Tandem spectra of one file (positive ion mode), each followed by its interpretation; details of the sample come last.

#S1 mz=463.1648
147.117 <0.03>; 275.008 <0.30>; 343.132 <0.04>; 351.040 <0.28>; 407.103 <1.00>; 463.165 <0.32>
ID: Neutral losses: C4H8 to 407.103. Candidate ion formulas, none certain: C20H33O8P2+ (score 0.11, explains 95%). Eluted at 266 s.

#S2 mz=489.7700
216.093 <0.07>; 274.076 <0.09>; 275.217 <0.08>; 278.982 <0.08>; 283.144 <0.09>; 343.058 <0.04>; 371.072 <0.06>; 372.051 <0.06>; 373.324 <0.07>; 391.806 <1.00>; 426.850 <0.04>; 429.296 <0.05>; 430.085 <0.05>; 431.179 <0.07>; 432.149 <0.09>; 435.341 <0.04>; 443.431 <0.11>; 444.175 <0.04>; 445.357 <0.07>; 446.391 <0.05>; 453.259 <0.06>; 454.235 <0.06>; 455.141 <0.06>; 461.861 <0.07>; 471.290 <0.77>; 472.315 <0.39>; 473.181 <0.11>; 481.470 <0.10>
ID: Likely inorganic or metal-containing ion. A better scan would help confirm this. Eluted at 216 s.

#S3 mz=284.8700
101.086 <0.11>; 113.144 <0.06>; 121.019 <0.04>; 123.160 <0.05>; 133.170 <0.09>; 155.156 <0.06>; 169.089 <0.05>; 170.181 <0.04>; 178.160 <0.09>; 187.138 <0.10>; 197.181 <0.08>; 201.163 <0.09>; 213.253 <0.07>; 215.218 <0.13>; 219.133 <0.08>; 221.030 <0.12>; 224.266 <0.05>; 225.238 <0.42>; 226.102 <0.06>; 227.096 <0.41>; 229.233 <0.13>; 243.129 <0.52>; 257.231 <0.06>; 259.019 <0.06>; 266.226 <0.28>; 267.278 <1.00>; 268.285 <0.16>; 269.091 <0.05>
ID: Likely inorganic or metal-containing ion. A better scan would help confirm this. Eluted at 336 s.

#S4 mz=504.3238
319.110 <0.08> "C17H20O4P+ loss of C12H27N"; 322.817 <0.02>; 343.132 <0.02>; 375.172 <1.00> "C21H28O4P+ loss of C8H19N"; 424.815 <0.03>; 431.235 <0.55> "C25H36O4P+ loss of C4H11N"; 487.298 <0.14> "C29H44O4P+ loss of NH3"
ID: Tentative composition C29H47NO4P+. Eluted at 292 s.
Chance of each structure for C29H43O4P [M+NH4]+: CC(C)(C)c1cc2c(c(C(C)(C)C)c1)OP(=O)(O)Oc1c(cc(C(C)(C)C)cc1C(C)(C)C)C2: 0.47; none of these: 0.53

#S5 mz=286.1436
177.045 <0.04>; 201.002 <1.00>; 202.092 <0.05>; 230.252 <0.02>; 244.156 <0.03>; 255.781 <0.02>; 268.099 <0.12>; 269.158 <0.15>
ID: Composition C17H20NO3+; not identified further. A better scan would help confirm this. Much of the strong signal is not assigned to this ion. Eluted at 251 s.

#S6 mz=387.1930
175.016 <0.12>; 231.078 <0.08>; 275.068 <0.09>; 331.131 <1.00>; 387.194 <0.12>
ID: Neutral losses: C4H8 to 331.131. Candidate ion formulas, none certain: C19H32O6P+ (score 0.43, explains 95%). Eluted at 277 s.

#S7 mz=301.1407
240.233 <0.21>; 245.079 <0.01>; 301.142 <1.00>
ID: Composition C16H22NaO4+; not identified further. This ion alone may not settle the call. Eluted at 344 s.

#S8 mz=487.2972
319.109 <0.17> "C17H20O4P+ loss of C12H24"; 371.164 <0.02>; 375.172 <1.00> "C21H28O4P+ loss of C8H16"; 431.235 <0.16> "C25H36O4P+ loss of C4H8"
ID: Tentatively CC(C)(C)c1cc2c(c(C(C)(C)C)c1)OP(=O)(O)Oc1c(cc(C(C)(C)C)cc1C(C)(C)C)C2 (C29H43O4P, [M+H]+). Likely class: Organic phosphoric acids and derivatives. Eluted at 296 s.
Chance of each structure for C29H43O4P [M+H]+: CC(C)(C)c1cc2c(c(C(C)(C)C)c1)OP(=O)(O)Oc1c(cc(C(C)(C)C)cc1C(C)(C)C)C2: 0.52; none of these: 0.48

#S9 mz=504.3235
95.085 <0.04>; 104.108 <0.02>; 174.128 <0.03>; 184.073 <0.03>; 319.109 <0.06> "C17H20O4P+ loss of C12H27N"; 319.983 <0.02>; 375.172 <1.00> "C21H28O4P+ loss of C8H19N"; 408.323 <0.02>; 415.179 <0.02>; 431.235 <0.65> "C25H36O4P+ loss of C4H11N"; 467.390 <0.06>; 468.392 <0.06>; 485.400 <0.05>; 486.405 <0.03>; 487.297 <0.18> "C29H44O4P+ loss of NH3"
ID: Tentative composition C29H47NO4P+. Eluted at 373 s.
Chance of each structure for C29H43O4P [M+NH4]+: CC(C)(C)c1cc2c(c(C(C)(C)C)c1)OP(=O)(O)Oc1c(cc(C(C)(C)C)cc1C(C)(C)C)C2: 0.47; none of these: 0.53

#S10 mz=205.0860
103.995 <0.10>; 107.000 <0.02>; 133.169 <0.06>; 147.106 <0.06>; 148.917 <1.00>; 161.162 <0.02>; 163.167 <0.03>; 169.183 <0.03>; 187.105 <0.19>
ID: Tentative composition C12H13O3+. A better scan would help confirm this. Much of the strong signal is not assigned to this ion. Eluted at 244 s.

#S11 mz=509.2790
124.989 <0.03>; 197.040 <0.04>; 211.104 <0.04>; 283.120 <0.08>; 284.243 <0.06>; 339.264 <0.27>; 343.091 <0.03>; 373.194 <0.03>; 374.039 <0.02>; 376.297 <0.03>; 389.064 <0.05>; 395.317 <0.03>; 411.270 <0.12>; 421.232 <0.03>; 423.357 <0.03>; 424.258 <0.03>; 448.531 <0.03>; 449.260 <0.30>; 450.263 <0.11>; 451.260 <0.11>; 453.256 <1.00> "C28H38O3P+ loss of CH5NaO"; 454.296 <0.07>; 466.930 <0.08>; 473.241 <0.09>; 490.494 <0.09>; 491.419 <0.54>; 492.305 <0.08>; 500.697 <0.06>
ID: C29H43NaO4P+; most likely C29H43O4P as [M+Na]+. No structure assigned. This ion alone may not settle the call. Eluted at 349 s.

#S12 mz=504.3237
319.109 <0.06> "C17H20O4P+ loss of C12H27N"; 375.172 <1.00> "C21H28O4P+ loss of C8H19N"; 431.234 <0.68> "C25H36O4P+ loss of C4H11N"; 487.297 <0.20> "C29H44O4P+ loss of NH3"
ID: Tentative composition C29H47NO4P+. Eluted at 342 s.
Chance of each structure for C29H43O4P [M+NH4]+: CC(C)(C)c1cc2c(c(C(C)(C)C)c1)OP(=O)(O)Oc1c(cc(C(C)(C)C)cc1C(C)(C)C)C2: 0.47; none of these: 0.53

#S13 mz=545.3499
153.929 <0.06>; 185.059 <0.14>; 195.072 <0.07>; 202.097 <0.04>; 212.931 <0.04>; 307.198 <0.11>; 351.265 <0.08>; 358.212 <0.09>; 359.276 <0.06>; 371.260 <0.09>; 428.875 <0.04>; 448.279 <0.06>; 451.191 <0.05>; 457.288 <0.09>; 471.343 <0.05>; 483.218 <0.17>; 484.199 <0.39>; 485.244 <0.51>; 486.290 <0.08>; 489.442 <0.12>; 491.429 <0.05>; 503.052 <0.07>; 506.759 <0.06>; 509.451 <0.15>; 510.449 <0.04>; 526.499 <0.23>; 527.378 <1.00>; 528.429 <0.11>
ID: Tentative composition C31H50N2O4P+. This ion alone may not settle the call. Much of the strong signal is not assigned to this ion. Eluted at 370 s.

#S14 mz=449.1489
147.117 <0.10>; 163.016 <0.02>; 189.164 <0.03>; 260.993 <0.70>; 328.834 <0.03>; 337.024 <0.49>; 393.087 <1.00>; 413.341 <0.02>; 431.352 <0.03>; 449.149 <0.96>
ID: Neutral losses: C4H8 to 393.087. Small ions: 147.117 C11H15+. Candidate ion formulas, none certain: C19H31O8P2+ (score 0.16, explains 87%). Eluted at 305 s.

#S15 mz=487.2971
319.109 <0.17> "C17H20O4P+ loss of C12H24"; 375.172 <1.00> "C21H28O4P+ loss of C8H16"; 431.235 <0.16> "C25H36O4P+ loss of C4H8"
ID: Tentatively CC(C)(C)c1cc2c(c(C(C)(C)C)c1)OP(=O)(O)Oc1c(cc(C(C)(C)C)cc1C(C)(C)C)C2 (C29H43O4P, [M+H]+). Likely class: Organic phosphoric acids and derivatives. Eluted at 331 s.
Chance of each structure for C29H43O4P [M+H]+: CC(C)(C)c1cc2c(c(C(C)(C)C)c1)OP(=O)(O)Oc1c(cc(C(C)(C)C)cc1C(C)(C)C)C2: 0.53; CC(C)(C)c1ccc2c(C(C)(C)C)c1Cc1c(C(C)(C)C)ccc(c1C(C)(C)C)OP(=O)(O)O2: 0.04; COP1(=O)Oc2c(cc(C(C)(C)C)cc2C(C)(C)C)-c2cc(C(C)(C)C)cc(C(C)(C)C)c2O1: 0.04; CC(C)(C)c1cc2c(c(C(C)(C)C)c1)Cc1c(cc(C(C)(C)C)cc1C(C)(C)C)OP(=O)(O)O2: 0.04; none of these: 0.35

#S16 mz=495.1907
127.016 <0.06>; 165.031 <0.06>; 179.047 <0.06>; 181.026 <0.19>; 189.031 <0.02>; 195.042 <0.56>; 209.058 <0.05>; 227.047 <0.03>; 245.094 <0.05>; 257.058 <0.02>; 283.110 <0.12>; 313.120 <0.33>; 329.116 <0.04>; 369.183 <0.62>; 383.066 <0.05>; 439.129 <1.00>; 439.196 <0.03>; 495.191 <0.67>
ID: Neutral losses: C4H8 to 439.129. Candidate ion formulas, none certain: C21H37O9P2+ (score 0.75, explains 97%). If right, neutral C21H36O9P2, [M+H]+. Under C21H37O9P2+: peaks explained: 439.129 C17H29O9P2+, 383.066 C13H21O9P2+, 369.183 C19H30O5P+, 313.120 C15H22O5P+, 283.110 C14H20O4P+, 245.094 C11H18O4P+, 209.058 C7H14O5P+, 195.042 C6H12O5P+, 181.026 C5H10O5P+, 179.047 C6H12O4P+, 165.031 C5H10O4P+, 127.016 C2H8O4P+. Eluted at 269 s.

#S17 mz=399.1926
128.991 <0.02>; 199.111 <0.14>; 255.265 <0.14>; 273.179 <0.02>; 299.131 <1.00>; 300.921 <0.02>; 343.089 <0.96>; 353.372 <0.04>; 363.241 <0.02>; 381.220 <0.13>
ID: Tentative composition C22H27N2O5+. A better scan would help confirm this. Much of the strong signal is not assigned to this ion. Eluted at 323 s.

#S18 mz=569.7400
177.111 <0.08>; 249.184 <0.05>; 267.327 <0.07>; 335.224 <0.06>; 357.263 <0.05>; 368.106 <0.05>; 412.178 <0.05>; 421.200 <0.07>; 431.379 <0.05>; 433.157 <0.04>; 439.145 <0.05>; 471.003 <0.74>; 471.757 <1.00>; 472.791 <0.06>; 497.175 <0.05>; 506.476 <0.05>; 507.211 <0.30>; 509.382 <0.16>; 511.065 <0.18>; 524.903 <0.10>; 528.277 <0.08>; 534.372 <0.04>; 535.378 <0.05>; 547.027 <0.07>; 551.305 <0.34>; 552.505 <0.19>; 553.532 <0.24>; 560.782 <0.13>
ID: Likely inorganic or metal-containing ion. A better scan would help confirm this. Eluted at 218 s.

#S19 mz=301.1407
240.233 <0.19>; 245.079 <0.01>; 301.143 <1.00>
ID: Composition C16H22NaO4+; not identified further. This ion alone may not settle the call. Eluted at 366 s.

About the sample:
Sample origin: Homo sapiens
Instrument: LTQ Velos ETD
Preparation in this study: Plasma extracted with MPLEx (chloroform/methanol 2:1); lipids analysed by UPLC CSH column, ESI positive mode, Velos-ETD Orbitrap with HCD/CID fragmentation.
Material: blood plasma
Method: LC-MS/MS lipidomics, positive mode
Clinical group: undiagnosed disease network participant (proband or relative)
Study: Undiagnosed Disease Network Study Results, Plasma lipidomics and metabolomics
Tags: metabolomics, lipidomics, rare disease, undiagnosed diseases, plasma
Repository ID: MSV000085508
